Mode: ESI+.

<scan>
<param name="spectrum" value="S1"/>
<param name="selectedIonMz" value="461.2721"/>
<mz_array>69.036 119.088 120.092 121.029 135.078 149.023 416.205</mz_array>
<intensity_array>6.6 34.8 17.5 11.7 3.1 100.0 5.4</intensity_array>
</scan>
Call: Formula candidates: C27H41O4S+ (86% of fragment height). Eluted at 36.3 min.

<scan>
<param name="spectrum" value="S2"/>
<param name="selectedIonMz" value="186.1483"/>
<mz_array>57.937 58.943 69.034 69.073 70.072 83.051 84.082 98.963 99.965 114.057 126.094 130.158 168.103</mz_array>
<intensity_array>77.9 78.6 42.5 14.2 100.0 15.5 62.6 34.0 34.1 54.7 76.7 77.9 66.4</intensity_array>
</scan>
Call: Tentative composition C10H20NO2+. Some main peaks are unassigned, so the spectrum may be mixed. Eluted at 36.3 min.

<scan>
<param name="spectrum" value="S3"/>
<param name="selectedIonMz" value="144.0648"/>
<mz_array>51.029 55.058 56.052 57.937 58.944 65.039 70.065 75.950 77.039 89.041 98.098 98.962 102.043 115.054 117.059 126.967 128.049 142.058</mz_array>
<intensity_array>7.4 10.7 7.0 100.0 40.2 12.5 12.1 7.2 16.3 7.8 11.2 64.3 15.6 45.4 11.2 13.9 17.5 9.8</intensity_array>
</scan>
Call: Losses from the precursor: C2H2O3 to 70.065. Small ions: 77.039 C6H5+, 70.065 C4H8N+, 65.039 C5H5+. Eluted at 36.3 min.

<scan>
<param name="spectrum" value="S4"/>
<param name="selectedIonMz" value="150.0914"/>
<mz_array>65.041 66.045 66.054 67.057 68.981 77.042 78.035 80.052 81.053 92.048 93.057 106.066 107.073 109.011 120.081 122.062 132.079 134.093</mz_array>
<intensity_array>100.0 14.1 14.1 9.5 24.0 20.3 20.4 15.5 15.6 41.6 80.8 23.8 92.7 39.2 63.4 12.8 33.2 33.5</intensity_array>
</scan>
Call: C9H12NO+; most likely C9H11NO as [M+H]+. No structure assigned. Eluted at 36.3 min.

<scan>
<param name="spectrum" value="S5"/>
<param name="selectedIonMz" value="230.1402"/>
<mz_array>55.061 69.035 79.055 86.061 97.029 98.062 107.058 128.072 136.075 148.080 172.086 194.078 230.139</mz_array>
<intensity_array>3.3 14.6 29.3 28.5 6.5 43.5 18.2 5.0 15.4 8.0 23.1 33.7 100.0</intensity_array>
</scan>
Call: Tentative composition C12H16N5+. Another ion of the same compound would help confirm this. Eluted at 36.3 min.

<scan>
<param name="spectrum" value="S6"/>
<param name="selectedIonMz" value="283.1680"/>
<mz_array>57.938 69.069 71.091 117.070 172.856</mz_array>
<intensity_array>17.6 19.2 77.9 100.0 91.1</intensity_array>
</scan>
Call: Small ions: 117.070 C9H9+, 69.069 C5H9+. Eluted at 36.3 min.

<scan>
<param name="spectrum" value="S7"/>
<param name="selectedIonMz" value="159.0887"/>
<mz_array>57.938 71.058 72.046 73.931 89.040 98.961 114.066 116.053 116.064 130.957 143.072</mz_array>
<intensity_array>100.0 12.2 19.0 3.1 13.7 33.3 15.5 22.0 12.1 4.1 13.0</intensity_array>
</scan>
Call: Small ions: 114.066 C4H8N3O+. Eluted at 36.4 min.

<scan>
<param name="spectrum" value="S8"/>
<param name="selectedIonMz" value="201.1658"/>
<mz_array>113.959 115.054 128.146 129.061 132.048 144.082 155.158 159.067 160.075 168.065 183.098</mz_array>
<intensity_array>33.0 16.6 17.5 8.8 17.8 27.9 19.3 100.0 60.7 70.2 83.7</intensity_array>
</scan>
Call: Not annotated. Eluted at 36.4 min.

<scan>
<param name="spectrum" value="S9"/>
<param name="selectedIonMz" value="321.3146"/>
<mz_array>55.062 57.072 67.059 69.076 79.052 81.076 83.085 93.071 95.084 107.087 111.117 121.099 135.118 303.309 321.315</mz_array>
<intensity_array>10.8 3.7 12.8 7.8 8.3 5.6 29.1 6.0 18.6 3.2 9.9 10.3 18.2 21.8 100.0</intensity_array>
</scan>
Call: Tentative composition C22H41O+. Eluted at 36.4 min.

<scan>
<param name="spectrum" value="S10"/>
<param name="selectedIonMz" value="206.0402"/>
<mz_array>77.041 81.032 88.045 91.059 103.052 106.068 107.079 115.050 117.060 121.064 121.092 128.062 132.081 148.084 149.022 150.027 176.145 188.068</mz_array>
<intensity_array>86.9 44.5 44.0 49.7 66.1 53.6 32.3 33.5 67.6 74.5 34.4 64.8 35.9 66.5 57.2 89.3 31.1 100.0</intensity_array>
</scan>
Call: No annotation. Eluted at 36.4 min.

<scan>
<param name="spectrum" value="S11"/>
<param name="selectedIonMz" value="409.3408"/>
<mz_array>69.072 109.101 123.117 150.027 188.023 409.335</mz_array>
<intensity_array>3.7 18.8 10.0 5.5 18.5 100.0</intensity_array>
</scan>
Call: Small ions: 123.117 C9H15+, 109.101 C8H13+. Eluted at 36.4 min.

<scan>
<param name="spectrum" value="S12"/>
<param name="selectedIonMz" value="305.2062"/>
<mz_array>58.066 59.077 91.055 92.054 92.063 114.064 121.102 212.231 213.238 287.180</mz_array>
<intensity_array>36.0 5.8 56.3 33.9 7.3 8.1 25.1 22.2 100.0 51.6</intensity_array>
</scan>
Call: Small ions: 121.102 C9H13+, 91.055 C7H7+, 58.066 C3H8N+. Eluted at 36.5 min.

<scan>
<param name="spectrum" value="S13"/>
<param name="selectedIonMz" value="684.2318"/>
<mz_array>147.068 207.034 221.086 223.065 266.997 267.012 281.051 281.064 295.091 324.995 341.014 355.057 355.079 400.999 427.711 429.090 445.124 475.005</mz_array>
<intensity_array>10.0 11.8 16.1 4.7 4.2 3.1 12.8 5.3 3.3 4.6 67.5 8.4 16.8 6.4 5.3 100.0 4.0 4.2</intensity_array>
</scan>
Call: Reads as siloxane background ion. Eluted at 36.5 min.

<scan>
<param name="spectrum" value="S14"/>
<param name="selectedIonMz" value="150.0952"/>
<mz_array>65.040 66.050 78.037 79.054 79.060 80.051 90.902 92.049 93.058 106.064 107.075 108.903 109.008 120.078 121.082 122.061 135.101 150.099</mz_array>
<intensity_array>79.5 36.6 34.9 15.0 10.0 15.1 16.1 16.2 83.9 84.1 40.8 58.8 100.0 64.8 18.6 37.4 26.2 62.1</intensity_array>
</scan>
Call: No confident match or formula. Eluted at 36.6 min.

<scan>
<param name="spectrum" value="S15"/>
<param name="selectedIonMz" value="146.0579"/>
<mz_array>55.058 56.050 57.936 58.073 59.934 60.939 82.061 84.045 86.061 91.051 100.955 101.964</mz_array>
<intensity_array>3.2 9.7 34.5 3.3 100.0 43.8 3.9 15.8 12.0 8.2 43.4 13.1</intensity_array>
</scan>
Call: Small ions: 84.045 C4H6NO+, 56.050 C3H6N+. Eluted at 36.7 min.

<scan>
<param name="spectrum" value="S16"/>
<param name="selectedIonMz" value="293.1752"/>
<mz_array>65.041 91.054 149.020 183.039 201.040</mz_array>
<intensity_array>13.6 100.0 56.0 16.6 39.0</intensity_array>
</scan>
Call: Tentative composition C17H25O4+. Eluted at 36.7 min.

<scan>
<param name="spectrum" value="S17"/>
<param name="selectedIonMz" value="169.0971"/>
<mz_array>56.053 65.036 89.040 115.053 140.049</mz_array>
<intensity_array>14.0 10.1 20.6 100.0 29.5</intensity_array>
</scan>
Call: Tentative composition C8H13N2O2+. Eluted at 36.7 min.

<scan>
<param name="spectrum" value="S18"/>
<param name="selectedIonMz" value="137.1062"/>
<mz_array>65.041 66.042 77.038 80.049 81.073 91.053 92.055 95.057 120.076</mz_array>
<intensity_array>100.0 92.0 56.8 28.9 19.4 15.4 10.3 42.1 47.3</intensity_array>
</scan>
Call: Tentative composition C8H13N2+. Eluted at 36.8 min.

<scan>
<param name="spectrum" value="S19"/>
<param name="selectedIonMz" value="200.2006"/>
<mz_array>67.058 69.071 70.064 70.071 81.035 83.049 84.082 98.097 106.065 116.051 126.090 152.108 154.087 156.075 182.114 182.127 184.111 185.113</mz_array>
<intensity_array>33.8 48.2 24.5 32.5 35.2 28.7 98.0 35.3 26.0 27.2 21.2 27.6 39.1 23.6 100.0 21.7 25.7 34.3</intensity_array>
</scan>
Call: C12H26NO+; most likely C12H25NO as [M+H]+. No structure assigned. Eluted at 36.8 min.

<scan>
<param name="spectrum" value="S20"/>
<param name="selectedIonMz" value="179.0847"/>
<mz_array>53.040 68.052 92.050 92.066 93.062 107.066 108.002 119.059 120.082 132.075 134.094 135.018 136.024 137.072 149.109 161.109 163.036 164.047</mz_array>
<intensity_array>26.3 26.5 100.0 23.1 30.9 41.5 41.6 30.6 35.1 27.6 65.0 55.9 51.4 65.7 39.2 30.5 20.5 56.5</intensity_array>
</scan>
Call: Small ions: 120.082 C8H10N+. Eluted at 36.9 min.

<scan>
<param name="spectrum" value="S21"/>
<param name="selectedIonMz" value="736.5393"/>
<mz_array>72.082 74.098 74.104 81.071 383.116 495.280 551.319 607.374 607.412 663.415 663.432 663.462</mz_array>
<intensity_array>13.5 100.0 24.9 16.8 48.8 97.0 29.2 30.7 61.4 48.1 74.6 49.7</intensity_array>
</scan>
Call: Small ions: 81.071 C6H9+, 72.082 C4H10N+. Eluted at 37.1 min.

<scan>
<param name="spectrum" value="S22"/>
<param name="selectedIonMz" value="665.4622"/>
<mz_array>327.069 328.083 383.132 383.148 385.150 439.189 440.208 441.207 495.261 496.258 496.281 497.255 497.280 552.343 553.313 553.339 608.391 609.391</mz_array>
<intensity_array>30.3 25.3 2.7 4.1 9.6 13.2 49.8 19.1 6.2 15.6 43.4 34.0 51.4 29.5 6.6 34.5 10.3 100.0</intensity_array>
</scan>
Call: Tentative composition C42H64O4P+. What was isolated is the M+2 isotope of that ion. Eluted at 37.2 min.

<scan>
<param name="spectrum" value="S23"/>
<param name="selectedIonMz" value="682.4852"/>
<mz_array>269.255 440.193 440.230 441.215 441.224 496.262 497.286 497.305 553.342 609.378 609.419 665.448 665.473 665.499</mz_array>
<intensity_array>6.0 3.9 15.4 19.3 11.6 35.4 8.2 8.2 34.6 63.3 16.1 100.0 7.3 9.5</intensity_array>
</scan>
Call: Tentative composition C42H67NO4P+. What was isolated is the M+2 isotope of that ion. Eluted at 37.2 min.

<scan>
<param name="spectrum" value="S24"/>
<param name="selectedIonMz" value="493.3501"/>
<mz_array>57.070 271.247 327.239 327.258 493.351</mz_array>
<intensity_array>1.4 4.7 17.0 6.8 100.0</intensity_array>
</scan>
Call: Tentative composition C27H50NaO6+. A better scan would help confirm this. Eluted at 37.3 min.

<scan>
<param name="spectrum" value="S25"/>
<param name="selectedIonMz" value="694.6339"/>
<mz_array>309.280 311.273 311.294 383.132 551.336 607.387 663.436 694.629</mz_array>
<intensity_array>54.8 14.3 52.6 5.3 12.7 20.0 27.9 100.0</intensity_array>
<annotation>"C20H37O2+" "C23H35+" "C20H39O2+" "" "" "" "" "C43H84NO5+ (precursor)"</annotation>
</scan>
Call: C43H84NO5+; most likely C43H80O5 as [M+NH4]+. No structure assigned. Eluted at 37.3 min.

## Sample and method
Source given for the study: vinegar
Mass spectrometer: Agilent 5977B,  TripleTOF5600
Run details: material: commercial vinegar
Dataset: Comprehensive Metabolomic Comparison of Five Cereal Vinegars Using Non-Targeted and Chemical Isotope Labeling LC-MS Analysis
